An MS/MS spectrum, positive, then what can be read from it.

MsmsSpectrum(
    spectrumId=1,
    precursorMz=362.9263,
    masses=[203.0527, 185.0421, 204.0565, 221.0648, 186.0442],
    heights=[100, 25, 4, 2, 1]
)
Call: Probably not a sample metabolite as such: salt cluster ion, C5H5O10Na6+. This scan alone may not settle the call. (p = 0.92). tR 15 s.

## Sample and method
Source given for the study: food metagenome
Mass spectrometer: maXis
Study design: Global FoodOmics survey of thousands of food and beverage samples, ethanol-extracted and profiled by untargeted LC-MS/MS. It includes a cider fermentation time series of apple juice and skin sampled over fermentation days across orchards and apple varieties.
Extract: ethanol-water
Method: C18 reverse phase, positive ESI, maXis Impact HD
Material: food
Data set: GFOP - Food - Plate1-26;28
MassIVE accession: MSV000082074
